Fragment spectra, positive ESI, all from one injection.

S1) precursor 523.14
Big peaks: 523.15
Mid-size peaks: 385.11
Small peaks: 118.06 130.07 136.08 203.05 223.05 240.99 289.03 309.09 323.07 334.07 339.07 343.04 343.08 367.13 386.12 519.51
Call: Best ion formula, uncertain: C22H28NaO13+. Confidence 0.59. Elutes at 112 s.

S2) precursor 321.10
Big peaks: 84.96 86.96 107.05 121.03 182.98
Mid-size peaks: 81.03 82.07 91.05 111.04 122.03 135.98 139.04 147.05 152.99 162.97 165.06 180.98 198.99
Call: Best ion formula, uncertain: C16H17O7+. Confidence 0.82. Elutes at 113 s.

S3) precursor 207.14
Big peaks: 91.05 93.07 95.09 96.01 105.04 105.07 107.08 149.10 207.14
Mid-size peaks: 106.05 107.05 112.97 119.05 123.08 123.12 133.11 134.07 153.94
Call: Best ion formula, uncertain: C13H19O2+. Confidence 0.86. Elutes at 125 s.
Structure candidates for C13H18O2 [M+H]+, most likely first: CC(C)CC(=O)OCCc1ccccc1 (7%); 6-Methyl-6-(5-methyl-2-furanyl)-3-hepten-2-one, CC(=O)C=CCC(C)(C)c1ccc(C)o1 (3%); none of these (90%)

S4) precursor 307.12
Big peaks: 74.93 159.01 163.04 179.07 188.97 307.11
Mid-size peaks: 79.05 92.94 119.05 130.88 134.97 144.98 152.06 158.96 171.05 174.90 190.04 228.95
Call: Ion formula C14H20NaO6+; adduct and structure open. This ion alone may not settle the call. Elutes at 133 s.

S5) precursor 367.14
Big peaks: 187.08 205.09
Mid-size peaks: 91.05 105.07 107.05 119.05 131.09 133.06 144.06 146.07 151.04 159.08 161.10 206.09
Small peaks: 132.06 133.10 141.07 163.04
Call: C18H23O8+; most likely C18H22O8 as [M+H]+. No structure assigned. Class: Organooxygen compounds. Confidence 0.87. Elutes at 159 s.
Structure candidates for C18H22O8 [M+H]+, most likely first: C=C(C)C1Cc2cc(C(=O)OC3OC(CO)C(O)C(O)C3O)ccc2O1 (22%); none of these (78%)

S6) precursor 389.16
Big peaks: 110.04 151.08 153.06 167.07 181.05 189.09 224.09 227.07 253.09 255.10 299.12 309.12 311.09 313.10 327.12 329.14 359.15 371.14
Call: Best ion formula, uncertain: C21H25O7+. Confidence 0.76. Elutes at 164 s.

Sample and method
Mass spectrometer: Maxis II HD Bruker q-TOF
Study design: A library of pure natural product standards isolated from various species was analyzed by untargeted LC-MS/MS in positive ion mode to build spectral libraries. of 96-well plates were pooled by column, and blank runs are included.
Run type: standard
Project: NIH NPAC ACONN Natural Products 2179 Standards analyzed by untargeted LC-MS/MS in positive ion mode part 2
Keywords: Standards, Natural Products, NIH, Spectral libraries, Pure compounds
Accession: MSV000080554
